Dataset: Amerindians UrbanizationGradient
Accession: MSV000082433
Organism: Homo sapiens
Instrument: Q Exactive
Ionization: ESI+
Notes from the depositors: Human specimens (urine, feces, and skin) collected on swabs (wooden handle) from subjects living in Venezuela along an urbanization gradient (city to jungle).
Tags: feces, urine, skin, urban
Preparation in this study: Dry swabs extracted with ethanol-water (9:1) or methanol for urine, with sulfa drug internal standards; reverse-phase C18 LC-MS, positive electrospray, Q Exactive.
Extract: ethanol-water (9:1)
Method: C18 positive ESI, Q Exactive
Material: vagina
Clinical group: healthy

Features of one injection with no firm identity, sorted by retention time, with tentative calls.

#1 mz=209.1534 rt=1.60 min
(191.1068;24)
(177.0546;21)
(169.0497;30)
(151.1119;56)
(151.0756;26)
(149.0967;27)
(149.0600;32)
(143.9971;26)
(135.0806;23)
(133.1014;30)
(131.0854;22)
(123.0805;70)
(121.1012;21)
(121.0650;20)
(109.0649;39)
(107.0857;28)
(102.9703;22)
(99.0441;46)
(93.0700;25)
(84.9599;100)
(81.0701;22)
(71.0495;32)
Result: Ion C13H21O2+, likely [M+H]+ of C13H20O2; structure open.
Assigned peaks: 151.1119 = C10H15O+ loss of C3H6O | 151.0756 = C9H11O2+ loss of C4H10 | 131.0854 = C10H11+ loss of C3H10O2 | 121.0650 = C8H9O+ loss of C5H12O | 109.0649 = C7H9O+ loss of C6H12O | 107.0857 = C8H11+ loss of C5H10O2 | 99.0441 = C5H7O2+ loss of C8H14 | 93.0700 = C7H9+ loss of C6H12O2 | 81.0701 = C6H9+ loss of C7H12O2 | 71.0495 = C4H7O+ loss of C9H14O

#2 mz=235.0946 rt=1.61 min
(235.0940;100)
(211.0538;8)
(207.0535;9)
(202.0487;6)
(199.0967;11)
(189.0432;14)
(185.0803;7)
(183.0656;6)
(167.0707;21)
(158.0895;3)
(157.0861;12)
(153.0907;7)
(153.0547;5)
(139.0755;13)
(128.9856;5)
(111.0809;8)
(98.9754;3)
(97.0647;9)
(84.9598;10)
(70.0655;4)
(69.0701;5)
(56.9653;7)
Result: Small ions: 157.0861 C8H13O3+, 153.0547 C8H9O3+, 111.0809 C7H11O+, 97.0647 C6H9O+, 70.0655 C4H8N+, 69.0701 C5H9+.

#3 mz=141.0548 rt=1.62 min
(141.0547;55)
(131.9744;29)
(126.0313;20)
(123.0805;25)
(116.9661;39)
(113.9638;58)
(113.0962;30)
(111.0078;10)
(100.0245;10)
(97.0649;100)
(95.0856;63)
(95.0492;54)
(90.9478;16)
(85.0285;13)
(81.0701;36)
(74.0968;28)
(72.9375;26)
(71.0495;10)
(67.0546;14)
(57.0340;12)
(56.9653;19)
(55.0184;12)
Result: Ion C7H9O3+, likely [M+H]+ of C7H8O3; structure open.

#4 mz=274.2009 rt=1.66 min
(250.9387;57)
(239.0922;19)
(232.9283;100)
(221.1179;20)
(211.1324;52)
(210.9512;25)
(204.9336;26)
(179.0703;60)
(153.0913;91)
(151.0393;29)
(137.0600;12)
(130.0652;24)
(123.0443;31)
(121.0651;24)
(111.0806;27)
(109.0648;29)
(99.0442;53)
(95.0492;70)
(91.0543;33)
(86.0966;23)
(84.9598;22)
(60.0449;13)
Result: Ion formula probably C14H28NO4+. This scan alone may not settle the call.

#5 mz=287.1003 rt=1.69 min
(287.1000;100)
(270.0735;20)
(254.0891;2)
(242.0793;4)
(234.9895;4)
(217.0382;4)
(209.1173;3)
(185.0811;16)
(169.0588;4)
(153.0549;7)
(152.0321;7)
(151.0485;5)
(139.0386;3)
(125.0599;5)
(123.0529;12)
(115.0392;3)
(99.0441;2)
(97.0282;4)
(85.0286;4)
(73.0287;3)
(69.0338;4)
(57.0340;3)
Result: Likely Phenylacetylglutamine, NC(=O)CCC(NC(=O)Cc1ccccc1)C(=O)O or a close isomer (C13H16N2O4, [M+Na]+).
Assigned peaks: 287.1000 = C13H16N2NaO4+ precursor | 270.0735 = C13H13NNaO4+ loss of NH3 | 242.0793 = C12H13NNaO3+ loss of CH3NO | 185.0811 = C9H13O4+ loss of C4H3N2Na | 169.0588 = C5H10N2NaO3+ loss of C8H6O | 153.0549 = C8H9O3+ loss of C5H7N2NaO | 152.0321 = C5H7NNaO3+ loss of C8H9NO | 151.0485 = C5H8N2NaO2+ loss of C8H8O2 | 139.0386 = C7H7O3+ loss of C6H9N2NaO | 125.0599 = C7H9O2+ loss of C6H7N2NaO2 | 123.0529 = C4H8N2NaO+ loss of C9H8O3 | 115.0392 = C5H7O3+ loss of C8H9N2NaO | 99.0441 = C5H7O2+ loss of C8H9N2NaO2 | 97.0282 = C5H5O2+ loss of C8H11N2NaO2 | 85.0286 = C4H5O2+ | 73.0287 = C3H5O2+ | 69.0338 = C4H5O+ | 57.0340 = C3H5O+
Structure candidates for C13H16N2O4 [M+Na]+, most likely first: Phenylacetylglutamine, NC(=O)CCC(NC(=O)Cc1ccccc1)C(=O)O: 32% | something else: 68%

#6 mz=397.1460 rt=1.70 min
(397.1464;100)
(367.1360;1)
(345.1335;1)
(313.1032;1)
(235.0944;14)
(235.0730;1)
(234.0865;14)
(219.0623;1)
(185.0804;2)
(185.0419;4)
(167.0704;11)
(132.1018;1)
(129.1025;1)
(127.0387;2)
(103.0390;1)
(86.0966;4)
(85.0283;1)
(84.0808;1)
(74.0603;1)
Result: Losses from the precursor: C6H10O5 to 235.0944. Small ions: 129.1025 C6H13N2O+, 86.0966 C5H12N+, 85.0283 C4H5O2+, 84.0808 C5H10N+. Formula candidates: C15H21N6O7+, score 0.14.

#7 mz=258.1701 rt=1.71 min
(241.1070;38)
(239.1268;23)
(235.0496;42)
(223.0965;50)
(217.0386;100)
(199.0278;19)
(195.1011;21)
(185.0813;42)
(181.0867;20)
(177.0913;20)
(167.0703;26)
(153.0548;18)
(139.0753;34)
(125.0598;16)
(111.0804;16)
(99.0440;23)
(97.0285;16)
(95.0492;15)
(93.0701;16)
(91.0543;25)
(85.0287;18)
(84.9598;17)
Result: Ion C13H24NO4+, likely [M+NH4]+ of C13H20O4; structure open.
Assigned peaks: 195.1011 = C11H15O3+ loss of C2H9NO | 185.0813 = C9H13O4+ loss of C4H11N | 181.0867 = C10H13O3+ loss of C3H11NO | 177.0913 = C11H13O2+ loss of C2H11NO2 | 139.0753 = C8H11O2+ loss of C5H13NO2 | 125.0598 = C7H9O2+ loss of C6H15NO2 | 111.0804 = C7H11O+ loss of C6H13NO3 | 99.0440 = C5H7O2+ loss of C8H17NO2 | 97.0285 = C5H5O2+ loss of C8H19NO2 | 95.0492 = C6H7O+ loss of C7H17NO3 | 93.0701 = C7H9+ loss of C6H15NO4 | 91.0543 = C7H7+ loss of C6H17NO4 | 85.0287 = C4H5O2+ loss of C9H19NO2

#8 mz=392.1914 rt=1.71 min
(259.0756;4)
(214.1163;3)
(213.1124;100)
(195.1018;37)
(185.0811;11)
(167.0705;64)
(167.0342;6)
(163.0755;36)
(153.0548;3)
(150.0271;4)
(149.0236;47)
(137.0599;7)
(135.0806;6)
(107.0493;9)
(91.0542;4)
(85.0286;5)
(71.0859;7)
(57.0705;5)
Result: Tentatively Dihydrosyringin, COc1cc(CCCO)cc(OC)c1OC1OC(CO)C(O)C(O)C1O or a related isomer (C17H26O9, [M+NH4]+). Class: Organooxygen compounds.
Assigned peaks: 213.1124 = C11H17O4+ loss of C6H13NO5 | 195.1018 = C11H15O3+ loss of C6H15NO6 | 185.0811 = C9H13O4+ | 167.0705 = C9H11O3+ | 167.0342 = C8H7O4+ | 163.0755 = C10H11O2+ | 149.0236 = C8H5O3+ | 137.0599 = C8H9O2+ | 107.0493 = C7H7O+ | 91.0542 = C7H7+ | 85.0286 = C4H5O2+ | 71.0859 = C5H11+ | 57.0705 = C4H9+
Structure candidates for C17H26O9 [M+NH4]+, most likely first: Dihydrosyringin, COc1cc(CCCO)cc(OC)c1OC1OC(CO)C(O)C(O)C1O: 62% | something else: 38%

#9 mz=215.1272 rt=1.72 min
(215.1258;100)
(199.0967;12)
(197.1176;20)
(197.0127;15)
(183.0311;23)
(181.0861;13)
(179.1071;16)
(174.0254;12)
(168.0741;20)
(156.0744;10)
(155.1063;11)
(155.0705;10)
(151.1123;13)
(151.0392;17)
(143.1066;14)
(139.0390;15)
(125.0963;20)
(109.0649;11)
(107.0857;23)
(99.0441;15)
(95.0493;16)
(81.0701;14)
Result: Losses from the precursor: H2O to 197.1176, 2 H2O to 179.1071, C2H4O2 to 155.1063, CH2O2 + H2O to 151.1123. Small ions: 155.0705 C8H11O3+, 151.1123 C10H15O+, 109.0649 C7H9O+, 107.0857 C8H11+, 99.0441 C5H7O2+, 95.0493 C6H7O+, 81.0701 C6H9+.

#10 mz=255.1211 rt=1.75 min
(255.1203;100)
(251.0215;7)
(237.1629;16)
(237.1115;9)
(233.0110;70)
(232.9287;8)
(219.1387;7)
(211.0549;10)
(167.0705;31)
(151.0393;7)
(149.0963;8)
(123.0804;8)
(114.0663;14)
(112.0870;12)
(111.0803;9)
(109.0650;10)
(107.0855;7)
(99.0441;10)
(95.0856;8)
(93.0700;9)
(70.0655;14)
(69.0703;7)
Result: Losses from the precursor: H2O to 237.1115. Small ions: 114.0663 C4H8N3O+, 112.0870 C5H10N3+, 109.0650 C7H9O+, 107.0855 C8H11+, 99.0441 C5H7O2+, 95.0856 C7H11+, 93.0700 C7H9+, 70.0655 C4H8N+, 69.0703 C5H9+.

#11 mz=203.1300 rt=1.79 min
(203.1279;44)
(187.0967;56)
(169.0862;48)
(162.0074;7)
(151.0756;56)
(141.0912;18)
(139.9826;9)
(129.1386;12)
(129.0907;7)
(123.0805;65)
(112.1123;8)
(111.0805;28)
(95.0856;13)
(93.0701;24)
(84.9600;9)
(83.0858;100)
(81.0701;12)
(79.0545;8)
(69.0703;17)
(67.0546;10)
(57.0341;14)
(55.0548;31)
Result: Ion C10H19O4+, likely [M+H]+ of C10H18O4; structure open.
Assigned peaks: 203.1279 = C10H19O4+ precursor | 187.0967 = C9H15O4+ loss of CH4 | 169.0862 = C9H13O3+ loss of CH6O | 151.0756 = C9H11O2+ loss of CH8O2 | 141.0912 = C8H13O2+ loss of C2H6O2 | 129.0907 = C7H13O2+ loss of C3H6O2 | 111.0805 = C7H11O+ loss of C3H8O3 | 95.0856 = C7H11+ loss of C3H8O4 | 93.0701 = C7H9+ loss of C3H10O4 | 83.0858 = C6H11+ loss of C4H8O4 | 81.0701 = C6H9+ loss of C4H10O4 | 79.0545 = C6H7+ loss of C4H12O4 | 69.0703 = C5H9+ loss of C5H10O4 | 67.0546 = C5H7+ loss of C5H12O4 | 57.0341 = C3H5O+ loss of C7H14O3 | 55.0548 = C4H7+ loss of C6H12O4

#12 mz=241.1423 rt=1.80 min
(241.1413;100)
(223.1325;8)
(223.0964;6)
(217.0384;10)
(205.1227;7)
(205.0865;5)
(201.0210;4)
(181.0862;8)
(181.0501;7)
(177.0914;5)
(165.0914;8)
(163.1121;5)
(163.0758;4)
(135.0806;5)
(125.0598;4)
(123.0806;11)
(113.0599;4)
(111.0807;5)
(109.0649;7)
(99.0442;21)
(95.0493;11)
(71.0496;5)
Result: Losses from the precursor: H2O to 223.1325. Small ions: 163.1121 C11H15O+, 125.0598 C7H9O2+, 113.0599 C6H9O2+, 111.0807 C7H11O+, 109.0649 C7H9O+, 99.0442 C5H7O2+, 95.0493 C6H7O+, 71.0496 C4H7O+.

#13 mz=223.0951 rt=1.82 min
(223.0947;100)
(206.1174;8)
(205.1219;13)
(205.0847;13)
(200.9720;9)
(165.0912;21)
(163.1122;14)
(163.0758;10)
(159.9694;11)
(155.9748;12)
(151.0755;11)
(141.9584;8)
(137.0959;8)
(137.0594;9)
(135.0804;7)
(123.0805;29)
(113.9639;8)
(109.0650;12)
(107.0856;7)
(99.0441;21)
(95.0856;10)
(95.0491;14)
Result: Ion formula probably C10H16NaO4+.
Assigned peaks: 223.0947 = C10H16NaO4+ precursor | 205.0847 = C10H14NaO3+ loss of H2O | 165.0912 = C10H13O2+ loss of H3NaO2 | 163.0758 = C10H11O2+ loss of H5NaO2 | 151.0755 = C9H11O2+ loss of CH5NaO2 | 137.0959 = C9H13O+ loss of CH3NaO3 | 137.0594 = C8H9O2+ loss of C2H7NaO2 | 109.0650 = C7H9O+ loss of C3H7NaO3 | 107.0856 = C8H11+ loss of C2H5NaO4 | 99.0441 = C5H7O2+ loss of C5H9NaO2 | 95.0856 = C7H11+ loss of C3H5NaO4 | 95.0491 = C6H7O+ loss of C4H9NaO3

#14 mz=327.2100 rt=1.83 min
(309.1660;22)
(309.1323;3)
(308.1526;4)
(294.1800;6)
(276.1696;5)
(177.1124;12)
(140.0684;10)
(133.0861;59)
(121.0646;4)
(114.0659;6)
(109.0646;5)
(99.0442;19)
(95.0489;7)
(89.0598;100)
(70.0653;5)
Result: Small ions: 114.0659 C4H8N3O+, 99.0442 C5H7O2+, 89.0598 C4H9O2+, 70.0653 C4H8N+.

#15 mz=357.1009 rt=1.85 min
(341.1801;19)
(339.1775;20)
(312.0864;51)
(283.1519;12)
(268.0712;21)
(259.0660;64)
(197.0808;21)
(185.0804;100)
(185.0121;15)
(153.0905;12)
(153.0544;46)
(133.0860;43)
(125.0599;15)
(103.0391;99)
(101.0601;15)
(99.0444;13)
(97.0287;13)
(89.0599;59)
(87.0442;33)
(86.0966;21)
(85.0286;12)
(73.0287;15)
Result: Ion formula probably C15H18NO9+. The selected precursor is its M+1 isotope peak.

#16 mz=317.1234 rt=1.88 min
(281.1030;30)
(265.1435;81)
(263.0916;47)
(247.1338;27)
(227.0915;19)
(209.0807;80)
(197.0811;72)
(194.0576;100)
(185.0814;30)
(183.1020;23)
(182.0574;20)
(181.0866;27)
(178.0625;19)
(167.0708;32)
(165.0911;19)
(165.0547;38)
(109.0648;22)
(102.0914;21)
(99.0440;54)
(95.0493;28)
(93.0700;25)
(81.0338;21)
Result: Losses from the precursor: 2 H2O to 281.1030, 3 H2O to 263.0916, C5H8O4 to 185.0814. Small ions: 167.0708 C9H11O3+, 109.0648 C7H9O+, 102.0914 C5H12NO+, 99.0440 C5H7O2+, 95.0493 C6H7O+, 93.0700 C7H9+, 81.0338 C5H5O+.

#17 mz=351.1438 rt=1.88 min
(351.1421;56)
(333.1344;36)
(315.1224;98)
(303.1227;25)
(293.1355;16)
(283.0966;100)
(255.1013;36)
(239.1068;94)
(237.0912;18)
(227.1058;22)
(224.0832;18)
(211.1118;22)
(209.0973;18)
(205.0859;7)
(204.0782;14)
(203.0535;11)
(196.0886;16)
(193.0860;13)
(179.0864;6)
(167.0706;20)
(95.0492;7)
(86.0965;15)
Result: Losses from the precursor: H2O to 333.1344, 2 H2O to 315.1224. Small ions: 95.0492 C6H7O+, 86.0965 C5H12N+.

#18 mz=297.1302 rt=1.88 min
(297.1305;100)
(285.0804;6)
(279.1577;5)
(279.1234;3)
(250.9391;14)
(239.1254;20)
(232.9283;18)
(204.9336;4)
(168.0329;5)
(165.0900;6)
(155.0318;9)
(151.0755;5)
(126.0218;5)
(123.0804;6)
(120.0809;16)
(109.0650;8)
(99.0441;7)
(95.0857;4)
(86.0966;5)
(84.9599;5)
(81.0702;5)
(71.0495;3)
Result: Small ions: 109.0650 C7H9O+, 99.0441 C5H7O2+, 95.0857 C7H11+, 86.0966 C5H12N+, 81.0702 C6H9+, 71.0495 C4H7O+.

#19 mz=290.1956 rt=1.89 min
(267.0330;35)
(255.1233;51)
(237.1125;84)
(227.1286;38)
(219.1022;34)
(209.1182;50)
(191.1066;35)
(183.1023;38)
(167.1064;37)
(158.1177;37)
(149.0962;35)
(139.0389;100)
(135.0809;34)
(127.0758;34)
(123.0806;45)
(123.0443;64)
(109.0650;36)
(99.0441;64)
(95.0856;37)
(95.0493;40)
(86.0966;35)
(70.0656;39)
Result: Ion formula probably C14H28NO5+. This scan alone may not settle the call.
Assigned peaks: 227.1286 = C12H19O4+ loss of C2H9NO | 209.1182 = C12H17O3+ loss of C2H11NO2 | 191.1066 = C12H15O2+ loss of C2H13NO3 | 158.1177 = C8H16NO2+ loss of C6H12O3 | 139.0389 = C7H7O3+ loss of C7H21NO2 | 127.0758 = C7H11O2+ loss of C7H17NO3 | 123.0443 = C7H7O2+ loss of C7H21NO3 | 109.0650 = C7H9O+ loss of C7H19NO4 | 99.0441 = C5H7O2+ loss of C9H21NO3 | 95.0856 = C7H11+ loss of C7H17NO5 | 95.0493 = C6H7O+ loss of C8H21NO4 | 86.0966 = C5H12N+ | 70.0656 = C4H8N+

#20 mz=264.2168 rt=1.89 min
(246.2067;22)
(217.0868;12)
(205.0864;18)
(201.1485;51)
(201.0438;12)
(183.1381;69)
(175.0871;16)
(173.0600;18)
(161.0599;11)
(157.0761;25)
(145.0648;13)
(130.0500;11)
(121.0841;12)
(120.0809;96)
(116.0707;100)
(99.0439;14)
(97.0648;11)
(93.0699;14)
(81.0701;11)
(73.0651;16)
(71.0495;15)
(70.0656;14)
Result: Ion formula probably C13H30NO4+.
Assigned peaks: 246.2067 = C13H28NO3+ loss of H2O | 201.1485 = C11H21O3+ loss of C2H9NO | 183.1381 = C11H19O2+ loss of C2H11NO2 | 99.0439 = C5H7O2+ loss of C8H23NO2 | 97.0648 = C6H9O+ loss of C7H21NO3 | 93.0699 = C7H9+ loss of C6H21NO4 | 81.0701 = C6H9+ loss of C7H21NO4 | 73.0651 = C4H9O+ loss of C9H21NO3 | 71.0495 = C4H7O+ loss of C9H23NO3

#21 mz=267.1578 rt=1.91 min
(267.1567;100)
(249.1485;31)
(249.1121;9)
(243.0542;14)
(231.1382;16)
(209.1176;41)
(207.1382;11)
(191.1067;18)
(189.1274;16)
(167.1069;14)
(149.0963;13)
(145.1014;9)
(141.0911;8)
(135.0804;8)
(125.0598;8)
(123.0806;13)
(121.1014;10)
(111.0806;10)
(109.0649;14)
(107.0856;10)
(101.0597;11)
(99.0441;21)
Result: Ion C15H23O4+, likely [M+H]+ of C15H22O4; structure open.
Assigned peaks: 267.1567 = C15H23O4+ precursor | 249.1485 = C15H21O3+ loss of H2O | 231.1382 = C15H19O2+ loss of 2 H2O | 209.1176 = C12H17O3+ loss of C3H6O | 207.1382 = C13H19O2+ loss of C2H4O2 | 191.1067 = C12H15O2+ loss of C3H8O2 | 189.1274 = C13H17O+ loss of C2H6O3 | 167.1069 = C10H15O2+ loss of C5H8O2 | 145.1014 = C11H13+ loss of C4H10O4 | 141.0911 = C8H13O2+ loss of C7H10O2 | 125.0598 = C7H9O2+ loss of C8H14O2 | 111.0806 = C7H11O+ loss of C8H12O3 | 109.0649 = C7H9O+ loss of C8H14O3 | 107.0856 = C8H11+ loss of C7H12O4 | 101.0597 = C5H9O2+ loss of C10H14O2 | 99.0441 = C5H7O2+ loss of C10H16O2

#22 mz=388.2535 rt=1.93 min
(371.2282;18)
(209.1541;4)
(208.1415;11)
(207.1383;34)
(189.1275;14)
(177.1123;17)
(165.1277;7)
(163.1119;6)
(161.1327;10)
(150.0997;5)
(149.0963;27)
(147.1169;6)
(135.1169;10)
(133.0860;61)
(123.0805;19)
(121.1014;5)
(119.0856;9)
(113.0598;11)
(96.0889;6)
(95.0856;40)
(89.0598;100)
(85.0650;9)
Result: [M+NH4]+ of C16H34O9; best candidate, uncertain: Octaethylene glycol, OCCOCCOCCOCCOCCOCCOCCOCCO.
Assigned peaks: 371.2282 = C16H35O9+ loss of NH3 | 209.1541 = C13H21O2+ loss of C3H17NO7 | 207.1383 = C13H19O2+ loss of C3H19NO7 | 189.1275 = C13H17O+ loss of C3H21NO8 | 177.1123 = C8H17O4+ | 165.1277 = C11H17O+ | 163.1119 = C11H15O+ | 161.1327 = C12H17+ | 147.1169 = C11H15+ | 119.0856 = C9H11+ | 113.0598 = C6H9O2+ | 95.0856 = C7H11+ | 89.0598 = C4H9O2+ | 85.0650 = C5H9O+
Structure candidates for C16H34O9 [M+NH4]+, most likely first: Octaethylene glycol, OCCOCCOCCOCCOCCOCCOCCOCCO: 67% | something else: 33%
